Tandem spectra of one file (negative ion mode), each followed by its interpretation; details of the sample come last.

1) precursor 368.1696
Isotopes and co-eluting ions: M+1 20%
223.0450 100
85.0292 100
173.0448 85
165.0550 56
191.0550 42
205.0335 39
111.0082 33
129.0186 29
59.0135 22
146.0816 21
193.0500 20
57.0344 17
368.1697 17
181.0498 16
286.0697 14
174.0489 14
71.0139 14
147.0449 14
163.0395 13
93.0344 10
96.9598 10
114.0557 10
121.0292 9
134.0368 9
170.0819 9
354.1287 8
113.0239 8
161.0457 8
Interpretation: Low-mass fragments fit 173.0448 C7H9O5-, 170.0819 C8H12NO3-, 161.0457 C7H5N4O-, 146.0816 C6H12NO3-, 129.0186 C5H5O4-, 114.0557 C5H8NO2-, 113.0239 C5H5O3-, 111.0082 C5H3O3-, 93.0344 C6H5O-, 85.0292 C4H5O2-, 71.0139 C3H3O2-, 59.0135 C2H3O2-, 57.0344 C3H5O-. No confident formula. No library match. It comes off at 2.8 min. Energy setting: 30.

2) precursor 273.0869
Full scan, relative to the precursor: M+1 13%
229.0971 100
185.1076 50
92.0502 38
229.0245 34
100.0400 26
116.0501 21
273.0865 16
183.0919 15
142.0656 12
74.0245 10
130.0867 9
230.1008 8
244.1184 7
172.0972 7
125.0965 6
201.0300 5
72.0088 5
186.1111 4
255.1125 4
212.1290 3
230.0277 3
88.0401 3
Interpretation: [M-H]- of C14H14N2O4; a weak lead is CC1(C(=O)O)NC(C(=O)O)Cc2c1[nH]c1ccccc21 or something close to it. Class: Harmala alkaloids. Estimated probability 0.51. It comes off at 2.8 min. Energy setting: 30.
Structure candidates for C14H14N2O4 [M-H]-, most likely first: CC1(C(=O)O)NC(C(=O)O)Cc2c1[nH]c1ccccc21: 0.39 | not listed: 0.61
Annotated peaks: 273.0865: C14H13N2O4- (precursor) | 229.0971: C13H13N2O2- | 185.1076: C12H13N2- | 183.0919: C12H11N2- | 142.0656: C10H8N- | 116.0501: C8H6N- | 100.0400: C4H6NO2- | 92.0502: C6H6N- | 74.0245: C2H4NO2- | 72.0088: C2H2NO2-

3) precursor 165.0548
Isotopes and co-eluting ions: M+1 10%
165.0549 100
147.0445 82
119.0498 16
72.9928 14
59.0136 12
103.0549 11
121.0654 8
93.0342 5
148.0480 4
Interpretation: The ion is C9H9O3-. This scan alone may not settle the call. Estimated probability 0.98. It comes off at 2.8 min. Energy setting: 30.
Annotated peaks: 165.0549: C9H9O3- (precursor) | 147.0445: C9H7O2- | 121.0654: C8H9O- | 119.0498: C8H7O- | 103.0549: C8H7- | 93.0342: C6H5O- | 72.9928: C2HO3- | 59.0136: C2H3O2-

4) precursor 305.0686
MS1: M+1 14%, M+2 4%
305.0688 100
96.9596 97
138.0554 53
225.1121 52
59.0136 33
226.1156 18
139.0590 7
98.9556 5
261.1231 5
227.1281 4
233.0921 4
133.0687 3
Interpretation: Ion C12H17O7S-, likely [M-H]- of C12H18O7S; structure open. This scan alone may not settle the call. Estimated probability 0.87. It comes off at 2.9 min. Energy setting: 30.
Annotated peaks: 305.0688: C12H17O7S- (precursor) | 225.1121: C12H17O4- | 96.9596: HO4S- | 59.0136: C2H3O2-

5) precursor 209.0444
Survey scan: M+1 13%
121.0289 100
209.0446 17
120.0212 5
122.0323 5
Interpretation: [M-H]- of C10H10O5; best candidate, uncertain: 4-[(2-hydroxyethoxy)carbonyl]benzoic acid, O=C(O)c1ccc(C(=O)OCCO)cc1. Class: Benzene and substituted derivatives. Estimated probability 0.51. It comes off at 2.9 min. Energy setting: 30.
Structure candidates for C10H10O5 [M-H]-, most likely first: 4-[(2-hydroxyethoxy)carbonyl]benzoic acid, O=C(O)c1ccc(C(=O)OCCO)cc1: 0.51 | not listed: 0.49
Annotated peaks: 209.0446: C10H9O5- (precursor) | 121.0289: C7H5O2-

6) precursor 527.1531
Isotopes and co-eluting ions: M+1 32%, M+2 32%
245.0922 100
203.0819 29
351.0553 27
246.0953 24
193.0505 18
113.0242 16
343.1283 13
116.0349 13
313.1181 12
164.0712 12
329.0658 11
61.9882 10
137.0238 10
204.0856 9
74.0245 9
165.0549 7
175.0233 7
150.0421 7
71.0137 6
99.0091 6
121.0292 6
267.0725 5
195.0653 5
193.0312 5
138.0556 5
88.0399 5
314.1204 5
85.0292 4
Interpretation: Low-mass fragments fit 116.0349 C4H6NO3-, 113.0242 C5H5O3-, 74.0245 C2H4NO2-, 71.0137 C3H3O2-. Possible markers: 113.0242 (hexuronic acid or hexose fragment). No confident formula. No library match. It comes off at 2.9 min. Energy setting: 30.

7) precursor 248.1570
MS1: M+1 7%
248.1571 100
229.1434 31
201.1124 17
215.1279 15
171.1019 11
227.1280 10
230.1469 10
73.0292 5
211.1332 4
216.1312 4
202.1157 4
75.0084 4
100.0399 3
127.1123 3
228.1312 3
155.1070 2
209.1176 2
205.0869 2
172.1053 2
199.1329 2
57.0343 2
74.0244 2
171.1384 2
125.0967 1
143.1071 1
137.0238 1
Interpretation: Tentative composition C12H23O5-. The selected precursor is its M+1 isotope peak. Estimated probability 0.70. It comes off at 3.0 min. Energy setting: 30.

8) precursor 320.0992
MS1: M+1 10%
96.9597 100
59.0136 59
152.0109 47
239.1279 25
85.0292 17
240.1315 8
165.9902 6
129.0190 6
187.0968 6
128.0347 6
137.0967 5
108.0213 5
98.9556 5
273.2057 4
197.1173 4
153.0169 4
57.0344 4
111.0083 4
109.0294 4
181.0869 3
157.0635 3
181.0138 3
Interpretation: Low-mass fragments fit 137.0967 C9H13O-, 129.0190 C5H5O4-, 128.0347 C5H6NO3-, 85.0292 C4H5O2-, 59.0136 C2H3O2-. No confident formula. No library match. It comes off at 3.2 min. Energy setting: 30.

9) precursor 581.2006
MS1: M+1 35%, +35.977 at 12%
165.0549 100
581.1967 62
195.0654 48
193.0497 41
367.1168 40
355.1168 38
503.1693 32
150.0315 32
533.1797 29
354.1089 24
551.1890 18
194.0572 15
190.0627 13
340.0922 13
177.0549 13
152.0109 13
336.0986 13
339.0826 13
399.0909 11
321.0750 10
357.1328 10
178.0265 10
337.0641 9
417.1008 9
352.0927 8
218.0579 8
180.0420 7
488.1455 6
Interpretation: Tentative formulas, best first: C31H33O11- 0.90. The first would be C31H34O11 as [M-H]-. Assuming C31H33O11-: main product ions: 551.1890 C30H31O10-, 533.1797 C30H29O9-, 503.1693 C29H27O8-, 399.0909 C17H19O11-, 367.1168 C21H19O6-, 357.1328 C20H21O6-, 355.1168 C20H19O6-, 321.0750 C19H13O5-, 195.0654 C10H11O4-, 193.0497 C10H9O4-, 177.0549 C10H9O3-, 165.0549 C9H9O3-. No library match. It comes off at 3.3 min. Energy setting: 30.

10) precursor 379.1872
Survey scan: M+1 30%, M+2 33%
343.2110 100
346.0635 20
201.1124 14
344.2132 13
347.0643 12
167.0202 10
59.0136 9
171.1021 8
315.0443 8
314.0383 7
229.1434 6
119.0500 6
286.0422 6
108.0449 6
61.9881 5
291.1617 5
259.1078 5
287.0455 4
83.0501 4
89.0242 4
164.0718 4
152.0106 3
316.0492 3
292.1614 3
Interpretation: Ion C18H32ClO6-, likely [M+Cl]- of C18H32O6; structure open. This ion alone may not settle the call. Estimated probability 0.77. It comes off at 3.3 min. Energy setting: 30.
Annotated peaks: 343.2110: C18H31O6- | 229.1434: C12H21O4- | 201.1124: C10H17O4- | 171.1021: C9H15O3- | 119.0500: C8H7O- | 59.0136: C2H3O2-

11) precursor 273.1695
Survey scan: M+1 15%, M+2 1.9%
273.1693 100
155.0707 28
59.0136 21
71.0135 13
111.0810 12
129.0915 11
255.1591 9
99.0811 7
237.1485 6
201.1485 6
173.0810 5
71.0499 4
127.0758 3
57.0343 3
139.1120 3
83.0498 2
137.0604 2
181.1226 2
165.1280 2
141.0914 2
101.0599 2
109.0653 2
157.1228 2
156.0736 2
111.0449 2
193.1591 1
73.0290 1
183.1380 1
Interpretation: Tentatively the lipid FA 14:1;O3 (C14H26O5, [M-H]-). Estimated probability 0.62. It comes off at 3.3 min. Energy setting: 30.
Annotated peaks: 273.1693: C14H25O5- (precursor) | 255.1591: C14H23O4- | 237.1485: C14H21O3- | 201.1485: C11H21O3- | 193.1591: C13H21O- | 181.1226: C11H17O2- | 173.0810: C8H13O4- | 165.1280: C11H17O- | 157.1228: C9H17O2- | 155.0707: C8H11O3- | 141.0914: C8H13O2- | 139.1120: C9H15O- | 137.0604: C8H9O2- | 129.0915: C7H13O2- | 127.0758: C7H11O2- | 111.0810: C7H11O- | 111.0449: C6H7O2- | 109.0653: C7H9O- | 101.0599: C5H9O2- | 99.0811: C6H11O- | 83.0498: C5H7O- | 73.0290: C3H5O2- | 71.0499: C4H7O- | 71.0135: C3H3O2- | 59.0136: C2H3O2- | 57.0343: C3H5O-

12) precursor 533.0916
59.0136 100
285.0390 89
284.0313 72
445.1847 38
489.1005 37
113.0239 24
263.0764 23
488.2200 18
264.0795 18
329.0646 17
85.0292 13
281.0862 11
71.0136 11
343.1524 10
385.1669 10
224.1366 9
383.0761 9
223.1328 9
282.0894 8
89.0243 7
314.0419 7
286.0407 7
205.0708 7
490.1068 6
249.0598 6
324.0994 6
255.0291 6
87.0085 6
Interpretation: [M-H]- of C24H22O14; a weak lead is UNII-Y21Y84KXUM, O=C(O)CC(=O)OCC1OC(Oc2c(-c3ccc(O)cc3)oc3cc(O)cc(O)c3c2=O)C(O)C(O)C1O or something close to it. Estimated probability 0.50. The spectrum may be mixed. It comes off at 3.4 min. Energy setting: 30.
Annotated peaks: 489.1005: C23H21O12- | 383.0761: C20H15O8- | 329.0646: C17H13O7- | 285.0390: C15H9O6- | 284.0313: C15H8O6-• | 249.0598: C9H13O8- | 205.0708: C8H13O6- | 113.0239: C5H5O3- | 89.0243: C3H5O3- | 87.0085: C3H3O3- | 85.0292: C4H5O2- | 71.0136: C3H3O2- | 59.0136: C2H3O2-

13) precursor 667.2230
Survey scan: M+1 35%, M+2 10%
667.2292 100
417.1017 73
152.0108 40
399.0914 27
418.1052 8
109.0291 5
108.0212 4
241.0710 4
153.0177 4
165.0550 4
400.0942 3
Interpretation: Low-mass fragments fit 109.0291 C6H5O2-. Tentative formulas, best first: C32H35N4O12- 0.19. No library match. It comes off at 3.4 min. Energy setting: 30.

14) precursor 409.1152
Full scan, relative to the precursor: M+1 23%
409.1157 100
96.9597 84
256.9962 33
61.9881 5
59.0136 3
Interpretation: Ion C16H25O10S-, likely [M-H]- of C16H26O10S; structure open. Estimated probability 0.86. It comes off at 3.4 min. Energy setting: 30.
Annotated peaks: 409.1157: C16H25O10S- (precursor) | 256.9962: C6H9O9S- | 96.9597: HO4S-

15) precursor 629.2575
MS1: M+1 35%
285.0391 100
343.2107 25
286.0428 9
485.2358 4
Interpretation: Tentative composition C33H41O12-. Estimated probability 0.51. It comes off at 3.5 min. Energy setting: 30.
Annotated peaks: 343.2107: C18H31O6- | 285.0391: C15H9O6-

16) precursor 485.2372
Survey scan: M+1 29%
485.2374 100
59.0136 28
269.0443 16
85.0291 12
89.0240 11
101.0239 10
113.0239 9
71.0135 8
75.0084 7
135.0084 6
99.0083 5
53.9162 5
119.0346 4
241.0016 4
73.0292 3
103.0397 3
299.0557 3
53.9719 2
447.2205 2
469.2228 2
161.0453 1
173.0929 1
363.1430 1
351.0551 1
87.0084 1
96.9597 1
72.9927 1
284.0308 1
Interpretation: Tentative formulas, best first: C24H37O10- 0.84. The first would be C24H38O10 as [M-H]-. Assuming C24H37O10-: fragments: 447.2205 C21H35O10-, 161.0453 C6H9O5-, 119.0346 C4H7O4-, 113.0239 C5H5O3-, 103.0397 C4H7O3-, 101.0239 C4H5O3-, 99.0083 C4H3O3-, 89.0240 C3H5O3-, 87.0084 C3H3O3-, 85.0291 C4H5O2-, 75.0084 C2H3O3-, 73.0292 C3H5O2-, 72.9927 C2HO3-, 71.0135 C3H3O2-, 59.0136 C2H3O2-. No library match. It comes off at 3.5 min. Energy setting: 30.

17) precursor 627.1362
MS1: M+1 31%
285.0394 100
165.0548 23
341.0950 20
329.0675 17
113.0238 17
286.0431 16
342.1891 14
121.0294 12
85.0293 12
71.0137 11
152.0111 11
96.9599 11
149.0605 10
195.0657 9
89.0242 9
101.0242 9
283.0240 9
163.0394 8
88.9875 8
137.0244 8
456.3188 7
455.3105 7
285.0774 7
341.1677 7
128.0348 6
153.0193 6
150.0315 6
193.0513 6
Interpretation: Low-mass fragments fit 128.0348 C5H6NO3-, 113.0238 C5H5O3-, 101.0242 C4H5O3-, 89.0242 C3H5O3-, 85.0293 C4H5O2-, 71.0137 C3H3O2-. Possible markers: 113.0238 (hexuronic acid or hexose fragment). No confident formula. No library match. It comes off at 3.5 min. Energy setting: 30.

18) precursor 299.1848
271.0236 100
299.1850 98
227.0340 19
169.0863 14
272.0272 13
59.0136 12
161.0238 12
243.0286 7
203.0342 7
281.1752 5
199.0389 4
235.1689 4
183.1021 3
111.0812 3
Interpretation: The ion is C16H27O5-. This scan alone may not settle the call. The spectrum may be mixed. It comes off at 3.5 min. Energy setting: 30.

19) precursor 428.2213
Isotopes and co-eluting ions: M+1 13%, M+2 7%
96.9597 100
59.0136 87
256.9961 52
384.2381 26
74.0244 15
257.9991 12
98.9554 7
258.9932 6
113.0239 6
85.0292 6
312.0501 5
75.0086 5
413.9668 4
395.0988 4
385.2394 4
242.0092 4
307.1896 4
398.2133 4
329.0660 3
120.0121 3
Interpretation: Likely multiply charged ion. This ion alone may not settle the call. Estimated probability 0.90. It comes off at 3.5 min. Energy setting: 30.

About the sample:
Species: Medicago sativa (alfalfa silage)
Acquired on: Thermo Orbitrap Exploris 120
Treatment: no inoculation (water spray control)
Method: negative mode
Material: alfalfa silage
Run details: factor: No inoculation; sample source: CK Silage; chromatography: Reversed phase; Phenomenex Kinetex HILIC (50 x 2.1 mm, 2.6 μm)
Dataset: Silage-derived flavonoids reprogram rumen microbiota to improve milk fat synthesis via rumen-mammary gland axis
